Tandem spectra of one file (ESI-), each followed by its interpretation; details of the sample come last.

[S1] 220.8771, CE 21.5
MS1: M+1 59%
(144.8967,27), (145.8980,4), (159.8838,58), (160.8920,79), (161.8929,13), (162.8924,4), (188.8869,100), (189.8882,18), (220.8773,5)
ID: Reads as inorganic or metal-containing ion. (p = 0.80). Elutes at 38.4 min.

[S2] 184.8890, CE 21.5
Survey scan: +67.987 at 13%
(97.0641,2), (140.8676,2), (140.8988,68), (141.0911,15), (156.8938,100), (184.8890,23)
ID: Losses from the precursor: CO to 156.8938, CO2 to 140.8988. No confident formula. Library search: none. Elutes at 38.4 min.

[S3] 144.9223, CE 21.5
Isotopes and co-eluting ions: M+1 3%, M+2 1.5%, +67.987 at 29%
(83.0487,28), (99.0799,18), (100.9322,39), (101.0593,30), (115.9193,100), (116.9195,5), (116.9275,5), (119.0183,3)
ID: Reads as inorganic or metal-containing ion. (p = 0.80). Elutes at 38.4 min.

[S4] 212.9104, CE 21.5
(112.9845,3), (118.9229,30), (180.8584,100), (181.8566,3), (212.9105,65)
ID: Reads as inorganic or metal-containing ion. (p = 0.80) The spectrum may be mixed. Elutes at 38.3 min.

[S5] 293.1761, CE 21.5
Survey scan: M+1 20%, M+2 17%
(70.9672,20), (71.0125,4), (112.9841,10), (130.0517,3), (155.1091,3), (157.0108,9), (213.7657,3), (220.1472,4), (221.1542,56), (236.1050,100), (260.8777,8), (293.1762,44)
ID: Likely formula C17H26O4 ([M-H]-, ion C17H25O4-). This scan alone may not settle the call. (p = 0.86). Elutes at 38.4 min.
Peaks:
221.1542 C14H21O2- (loss of C3H4O2)
236.1050 C13H16O4-•
293.1762 C17H25O4- precursor

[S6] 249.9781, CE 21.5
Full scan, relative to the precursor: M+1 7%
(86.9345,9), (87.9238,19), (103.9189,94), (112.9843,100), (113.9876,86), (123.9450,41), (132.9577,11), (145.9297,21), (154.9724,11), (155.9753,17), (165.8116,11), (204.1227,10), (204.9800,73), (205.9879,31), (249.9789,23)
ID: Reads as inorganic or metal-containing ion. (p = 0.80). Elutes at 38.4 min.

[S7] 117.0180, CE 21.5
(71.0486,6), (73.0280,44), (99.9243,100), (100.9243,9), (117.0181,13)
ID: Reads as inorganic or metal-containing ion. (p = 0.80) The spectrum may be mixed. Elutes at 38.3 min.

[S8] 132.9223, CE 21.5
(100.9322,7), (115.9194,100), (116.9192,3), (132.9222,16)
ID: Reads as inorganic or metal-containing ion. This scan alone may not settle the call. (p = 0.78). Elutes at 38.4 min.

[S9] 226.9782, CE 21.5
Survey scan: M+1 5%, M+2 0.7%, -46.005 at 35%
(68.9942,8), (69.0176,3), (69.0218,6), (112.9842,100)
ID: Reads as inorganic or metal-containing ion. This scan alone may not settle the call. (p = 0.78). Elutes at 38.4 min.

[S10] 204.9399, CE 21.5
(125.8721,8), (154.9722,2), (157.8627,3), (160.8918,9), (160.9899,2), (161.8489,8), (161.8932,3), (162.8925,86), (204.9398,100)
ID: Reads as inorganic or metal-containing ion. (p = 0.80). Elutes at 38.3 min.

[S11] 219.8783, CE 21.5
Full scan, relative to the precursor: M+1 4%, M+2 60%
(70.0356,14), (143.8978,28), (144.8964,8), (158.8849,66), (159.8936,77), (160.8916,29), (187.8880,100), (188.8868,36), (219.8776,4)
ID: Reads as inorganic or metal-containing ion. (p = 0.80). Elutes at 38.4 min.

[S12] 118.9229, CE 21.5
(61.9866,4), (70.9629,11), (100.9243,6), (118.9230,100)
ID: Reads as inorganic or metal-containing ion. (p = 0.80) The spectrum may be mixed. Elutes at 38.3 min.

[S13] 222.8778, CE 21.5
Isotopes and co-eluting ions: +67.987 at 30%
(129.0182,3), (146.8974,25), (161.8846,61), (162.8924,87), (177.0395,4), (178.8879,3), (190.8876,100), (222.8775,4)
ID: Reads as inorganic or metal-containing ion. (p = 0.80). Elutes at 38.4 min.

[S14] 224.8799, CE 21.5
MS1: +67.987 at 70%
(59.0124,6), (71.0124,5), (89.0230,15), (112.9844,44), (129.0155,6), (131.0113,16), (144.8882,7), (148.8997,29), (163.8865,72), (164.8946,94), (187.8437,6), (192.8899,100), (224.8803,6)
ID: Reads as inorganic or metal-containing ion. (p = 0.80). Elutes at 38.3 min.

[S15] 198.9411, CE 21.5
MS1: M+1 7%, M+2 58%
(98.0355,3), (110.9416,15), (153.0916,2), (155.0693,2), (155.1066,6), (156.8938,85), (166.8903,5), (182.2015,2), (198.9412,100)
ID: Reads as inorganic or metal-containing ion. (p = 0.80). Elutes at 38.4 min.

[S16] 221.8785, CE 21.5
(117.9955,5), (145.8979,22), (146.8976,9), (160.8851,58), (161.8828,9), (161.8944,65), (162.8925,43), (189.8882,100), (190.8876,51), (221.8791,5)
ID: Reads as inorganic or metal-containing ion. (p = 0.80). Elutes at 38.4 min.

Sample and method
Source: Solanum lycopersicum
Acquired on: Thermo Q Exactive Plus Orbitrap
Preparation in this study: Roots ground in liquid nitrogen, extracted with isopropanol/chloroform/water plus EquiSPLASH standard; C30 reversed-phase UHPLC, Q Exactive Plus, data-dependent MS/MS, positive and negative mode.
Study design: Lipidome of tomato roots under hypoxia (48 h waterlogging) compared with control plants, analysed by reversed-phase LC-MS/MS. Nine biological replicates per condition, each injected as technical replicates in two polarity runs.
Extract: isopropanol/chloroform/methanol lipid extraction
Treatment: control (no waterlogging)
Material: roots
Method: C30 reversed phase, negative mode
Strain: Moneymaker
Study: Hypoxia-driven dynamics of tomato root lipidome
